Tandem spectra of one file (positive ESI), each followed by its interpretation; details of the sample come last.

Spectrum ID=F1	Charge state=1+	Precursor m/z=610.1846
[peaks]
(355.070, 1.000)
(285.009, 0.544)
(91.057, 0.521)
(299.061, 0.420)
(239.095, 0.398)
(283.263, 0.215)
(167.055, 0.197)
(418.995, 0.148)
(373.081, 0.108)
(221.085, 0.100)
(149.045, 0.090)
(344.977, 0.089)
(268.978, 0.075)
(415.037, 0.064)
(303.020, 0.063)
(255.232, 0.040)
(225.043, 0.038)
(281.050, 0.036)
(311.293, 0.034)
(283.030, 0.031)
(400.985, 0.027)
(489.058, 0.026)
Likely siloxane background ion. RT = 7.5 min

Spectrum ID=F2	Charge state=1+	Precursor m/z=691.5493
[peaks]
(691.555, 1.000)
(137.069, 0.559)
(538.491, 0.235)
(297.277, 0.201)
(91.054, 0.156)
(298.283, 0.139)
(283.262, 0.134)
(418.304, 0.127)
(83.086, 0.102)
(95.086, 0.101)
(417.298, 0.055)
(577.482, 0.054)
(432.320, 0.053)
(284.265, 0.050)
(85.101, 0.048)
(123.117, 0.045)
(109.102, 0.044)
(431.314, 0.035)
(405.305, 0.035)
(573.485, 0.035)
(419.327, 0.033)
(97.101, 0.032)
By mass alone: 97.101 C7H13+, 85.101 C6H13+, 83.086 C6H11+. Formula: undetermined. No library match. RT = 7.5 min

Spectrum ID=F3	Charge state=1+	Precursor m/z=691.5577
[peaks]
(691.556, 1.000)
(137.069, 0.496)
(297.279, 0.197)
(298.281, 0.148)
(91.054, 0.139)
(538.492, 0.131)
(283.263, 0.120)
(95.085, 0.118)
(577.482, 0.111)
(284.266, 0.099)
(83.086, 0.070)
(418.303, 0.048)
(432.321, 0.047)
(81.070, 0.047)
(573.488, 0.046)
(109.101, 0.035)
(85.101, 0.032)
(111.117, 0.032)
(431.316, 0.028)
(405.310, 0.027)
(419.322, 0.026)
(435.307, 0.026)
Likely formula C39H76N2O6 ([M+Na]+, ion C39H76N2NaO6+). Another ion of the same compound would help confirm this. RT = 7.5 min.
Peak formulas, by exact mass: m/z 81.070 C6H9+; m/z 83.086 C6H11+; m/z 85.101 C6H13+; m/z 91.054 C7H7+; m/z 95.085 C7H11+; m/z 109.101 C8H13+; m/z 111.117 C8H15+; m/z 137.069 C5H10N2NaO+; m/z 283.263 C18H35O2+; m/z 297.279 C19H37O2+; m/z 405.310 C22H42N2NaO3+; m/z 419.322 C23H44N2NaO3+; m/z 435.307 C24H44NaO5+; m/z 538.492 C35H65NNaO+; m/z 691.556 C39H76N2NaO6+ precursor

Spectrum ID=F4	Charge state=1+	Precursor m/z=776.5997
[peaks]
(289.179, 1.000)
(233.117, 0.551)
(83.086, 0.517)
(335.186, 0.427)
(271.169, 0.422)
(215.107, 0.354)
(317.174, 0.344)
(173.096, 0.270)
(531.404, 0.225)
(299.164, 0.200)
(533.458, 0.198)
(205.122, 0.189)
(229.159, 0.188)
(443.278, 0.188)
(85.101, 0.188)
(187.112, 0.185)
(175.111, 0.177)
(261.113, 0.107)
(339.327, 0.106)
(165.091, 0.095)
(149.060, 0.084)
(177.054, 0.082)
By mass alone: 85.101 C6H13+, 83.086 C6H11+. Formula: undetermined. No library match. RT = 7.6 min

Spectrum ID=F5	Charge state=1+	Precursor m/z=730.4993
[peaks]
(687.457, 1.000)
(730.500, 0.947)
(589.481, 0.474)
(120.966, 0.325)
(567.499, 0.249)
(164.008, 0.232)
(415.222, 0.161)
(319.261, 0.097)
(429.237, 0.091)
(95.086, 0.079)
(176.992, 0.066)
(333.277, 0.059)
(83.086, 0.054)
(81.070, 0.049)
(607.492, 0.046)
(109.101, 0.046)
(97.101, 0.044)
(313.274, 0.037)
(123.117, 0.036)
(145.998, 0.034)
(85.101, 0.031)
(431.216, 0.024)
Likely formula C37H74NO9P ([M+Na]+, ion C37H74NNaO9P+). RT = 7.7 min.
Peak formulas, by exact mass: m/z 81.070 C6H9+; m/z 83.086 C6H11+; m/z 95.086 C7H11+; m/z 97.101 C7H13+; m/z 109.101 C8H13+; m/z 164.008 C2H8NNaO4P+; m/z 176.992 C3H7NaO5P+; m/z 415.222 C19H37NaO6P+; m/z 429.237 C20H39NaO6P+; m/z 589.481 C35H66NaO5+; m/z 607.492 C35H68NaO6+; m/z 687.457 C35H69NaO9P+ loss of C2H5N; m/z 730.500 C37H74NNaO9P+ precursor

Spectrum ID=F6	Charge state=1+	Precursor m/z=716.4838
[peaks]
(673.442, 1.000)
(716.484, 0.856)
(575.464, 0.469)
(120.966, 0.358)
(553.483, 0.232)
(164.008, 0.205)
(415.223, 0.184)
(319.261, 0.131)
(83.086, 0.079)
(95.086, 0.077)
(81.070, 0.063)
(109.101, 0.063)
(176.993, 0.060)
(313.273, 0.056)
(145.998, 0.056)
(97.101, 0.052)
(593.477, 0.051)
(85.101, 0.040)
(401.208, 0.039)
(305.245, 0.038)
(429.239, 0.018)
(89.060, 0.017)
Likely formula C36H72NO9P ([M+Na]+, ion C36H72NNaO9P+). RT = 7.7 min.
Peak formulas, by exact mass: m/z 81.070 C6H9+; m/z 83.086 C6H11+; m/z 95.086 C7H11+; m/z 97.101 C7H13+; m/z 109.101 C8H13+; m/z 145.998 C2H6NNaO3P+; m/z 164.008 C2H8NNaO4P+; m/z 176.993 C3H7NaO5P+; m/z 313.273 C19H37O3+; m/z 415.223 C19H37NaO6P+; m/z 575.464 C34H64NaO5+; m/z 593.477 C34H66NaO6+; m/z 673.442 C34H67NaO9P+ loss of C2H5N; m/z 716.484 C36H72NNaO9P+ precursor

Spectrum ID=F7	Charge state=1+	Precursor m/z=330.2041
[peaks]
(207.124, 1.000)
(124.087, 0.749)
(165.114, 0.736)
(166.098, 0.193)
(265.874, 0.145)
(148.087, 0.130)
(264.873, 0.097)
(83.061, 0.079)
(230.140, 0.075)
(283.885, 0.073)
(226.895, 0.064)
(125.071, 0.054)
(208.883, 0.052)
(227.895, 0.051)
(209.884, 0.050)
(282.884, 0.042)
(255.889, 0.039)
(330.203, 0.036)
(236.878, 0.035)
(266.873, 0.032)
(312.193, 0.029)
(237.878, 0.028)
Tentative formulas, best first: C15H28N3O5+, score 0.50. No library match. RT = 7.7 min

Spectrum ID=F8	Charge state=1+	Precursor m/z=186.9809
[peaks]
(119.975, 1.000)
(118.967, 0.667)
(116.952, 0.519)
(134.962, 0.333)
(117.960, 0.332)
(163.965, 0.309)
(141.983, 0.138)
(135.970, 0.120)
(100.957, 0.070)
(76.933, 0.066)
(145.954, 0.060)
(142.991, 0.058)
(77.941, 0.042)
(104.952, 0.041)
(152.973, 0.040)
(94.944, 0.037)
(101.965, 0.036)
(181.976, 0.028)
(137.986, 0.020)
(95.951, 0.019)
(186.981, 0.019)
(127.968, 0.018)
Likely inorganic or metal-containing ion. RT = 7.8 min

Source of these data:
Mass spectrometer: Q-Exactive
Study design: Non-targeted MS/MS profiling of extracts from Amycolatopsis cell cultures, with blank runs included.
Run details: run type: blank; method: Q-Exactive LC-MS/MS
Project: Amycolatopsis Extracts
